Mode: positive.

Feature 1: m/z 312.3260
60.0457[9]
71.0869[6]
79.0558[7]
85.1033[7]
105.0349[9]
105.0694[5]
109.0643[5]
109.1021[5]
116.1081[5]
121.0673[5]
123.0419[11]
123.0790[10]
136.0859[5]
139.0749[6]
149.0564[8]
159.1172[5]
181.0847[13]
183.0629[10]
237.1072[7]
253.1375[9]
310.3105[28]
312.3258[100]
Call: Tentative composition C20H42NO+. This scan alone may not settle the call. Elutes at 600 s.

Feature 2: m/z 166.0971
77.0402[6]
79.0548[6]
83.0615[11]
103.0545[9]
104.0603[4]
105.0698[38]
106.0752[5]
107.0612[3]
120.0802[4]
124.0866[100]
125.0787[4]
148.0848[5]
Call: Neutral losses: C2H2O to 124.0866. Peaks explained: 124.0866 C6H10N3+, 79.0548 C6H7+. Tentative composition C8H12N3O+. Elutes at 610 s.

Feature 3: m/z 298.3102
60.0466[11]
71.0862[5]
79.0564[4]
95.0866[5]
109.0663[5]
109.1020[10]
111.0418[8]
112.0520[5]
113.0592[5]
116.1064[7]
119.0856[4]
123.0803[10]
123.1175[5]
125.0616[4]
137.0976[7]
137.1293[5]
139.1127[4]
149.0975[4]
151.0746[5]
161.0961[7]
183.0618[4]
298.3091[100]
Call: Ion C19H40NO+, likely [M+H]+ of C19H39NO; structure open. Elutes at 612 s.

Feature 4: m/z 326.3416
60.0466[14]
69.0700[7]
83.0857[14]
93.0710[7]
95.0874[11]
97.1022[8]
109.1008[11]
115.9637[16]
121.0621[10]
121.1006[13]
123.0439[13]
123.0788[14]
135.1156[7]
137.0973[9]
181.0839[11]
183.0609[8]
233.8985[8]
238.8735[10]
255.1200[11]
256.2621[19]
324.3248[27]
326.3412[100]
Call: Fragment formulas: 121.1006 C9H13+, 109.1008 C8H13+, 83.0857 C6H11+, 69.0700 C5H9+. Tentative composition C21H44NO+. Elutes at 618 s.

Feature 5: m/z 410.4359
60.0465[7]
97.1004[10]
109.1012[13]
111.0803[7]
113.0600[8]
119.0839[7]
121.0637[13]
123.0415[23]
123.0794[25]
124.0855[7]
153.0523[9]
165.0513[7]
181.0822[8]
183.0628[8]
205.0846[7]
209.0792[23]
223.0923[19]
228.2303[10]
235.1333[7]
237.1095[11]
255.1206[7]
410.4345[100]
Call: By mass alone: 113.0600 C6H9O2+, 111.0803 C7H11O+, 109.1012 C8H13+. No formula scored well. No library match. Elutes at 622 s.

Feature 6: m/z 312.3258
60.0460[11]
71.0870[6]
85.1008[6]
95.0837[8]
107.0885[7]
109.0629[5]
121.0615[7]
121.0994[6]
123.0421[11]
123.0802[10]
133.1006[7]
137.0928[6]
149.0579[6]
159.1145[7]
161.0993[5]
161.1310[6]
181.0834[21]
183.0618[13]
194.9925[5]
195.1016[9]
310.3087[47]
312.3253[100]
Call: Tentative composition C20H42NO+. This scan alone may not settle the call. Elutes at 630 s.

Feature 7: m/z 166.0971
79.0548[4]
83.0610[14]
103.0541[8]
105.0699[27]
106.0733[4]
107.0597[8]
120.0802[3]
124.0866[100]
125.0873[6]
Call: Neutral losses: C2H2O to 124.0866. Tentative composition C8H12N3O+. Elutes at 639 s.

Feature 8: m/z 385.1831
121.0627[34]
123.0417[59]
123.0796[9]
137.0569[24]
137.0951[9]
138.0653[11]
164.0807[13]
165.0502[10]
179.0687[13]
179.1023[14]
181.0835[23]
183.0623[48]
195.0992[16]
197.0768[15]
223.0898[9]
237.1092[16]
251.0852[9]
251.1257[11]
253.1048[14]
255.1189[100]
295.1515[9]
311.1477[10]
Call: Tentative composition C17H30NaO8+. Elutes at 647 s.

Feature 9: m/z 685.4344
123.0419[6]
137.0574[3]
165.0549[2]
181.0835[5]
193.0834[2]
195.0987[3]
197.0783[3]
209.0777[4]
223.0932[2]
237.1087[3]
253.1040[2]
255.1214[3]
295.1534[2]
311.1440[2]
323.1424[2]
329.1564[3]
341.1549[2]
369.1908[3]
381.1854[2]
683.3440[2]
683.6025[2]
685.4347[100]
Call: Composition C42H63NaO4P+; not identified further. Another ion of the same compound would help confirm this. Elutes at 669 s.

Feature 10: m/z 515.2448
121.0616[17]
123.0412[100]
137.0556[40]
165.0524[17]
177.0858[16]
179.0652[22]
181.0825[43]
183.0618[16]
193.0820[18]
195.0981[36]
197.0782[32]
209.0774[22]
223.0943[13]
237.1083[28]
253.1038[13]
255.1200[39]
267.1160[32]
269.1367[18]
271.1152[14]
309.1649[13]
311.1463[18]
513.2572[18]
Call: Tentative composition C21H35N6O9+. The call may need more than this one scan. Elutes at 684 s.

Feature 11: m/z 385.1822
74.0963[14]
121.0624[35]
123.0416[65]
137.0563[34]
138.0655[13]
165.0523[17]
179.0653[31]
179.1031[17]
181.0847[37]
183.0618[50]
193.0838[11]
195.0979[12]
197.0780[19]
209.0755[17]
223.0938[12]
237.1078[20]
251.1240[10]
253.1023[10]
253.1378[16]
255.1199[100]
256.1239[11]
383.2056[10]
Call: Tentative composition C17H30NaO8+. Elutes at 710 s.

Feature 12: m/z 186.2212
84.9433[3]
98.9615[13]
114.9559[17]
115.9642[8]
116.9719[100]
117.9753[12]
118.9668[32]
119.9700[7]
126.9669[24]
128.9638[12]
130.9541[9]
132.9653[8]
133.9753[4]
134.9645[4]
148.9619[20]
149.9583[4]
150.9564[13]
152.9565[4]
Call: Tentative composition C12H28N+. The call may need more than this one scan. Some main peaks are unassigned, so the spectrum may be mixed. Elutes at 730 s.

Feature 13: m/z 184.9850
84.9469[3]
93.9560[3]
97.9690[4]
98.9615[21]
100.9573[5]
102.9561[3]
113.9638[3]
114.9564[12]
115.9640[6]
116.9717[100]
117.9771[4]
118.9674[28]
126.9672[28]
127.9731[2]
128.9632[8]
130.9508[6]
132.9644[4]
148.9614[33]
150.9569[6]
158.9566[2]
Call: Reads as inorganic or metal-containing ion. Elutes at 732 s.

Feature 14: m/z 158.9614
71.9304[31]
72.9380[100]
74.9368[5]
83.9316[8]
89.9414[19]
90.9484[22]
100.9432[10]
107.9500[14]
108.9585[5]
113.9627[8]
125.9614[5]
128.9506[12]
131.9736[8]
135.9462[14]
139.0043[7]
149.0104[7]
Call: Reads as inorganic or metal-containing ion. Elutes at 744 s.

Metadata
Source: Homo sapiens
Acquired on: maXis
Method: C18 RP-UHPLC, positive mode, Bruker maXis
Material: milk feed
Clinical group: preterm infant
Data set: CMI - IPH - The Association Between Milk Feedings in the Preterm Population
Tags: human, preterm infant, breastmilk, fecal, IPH
MassIVE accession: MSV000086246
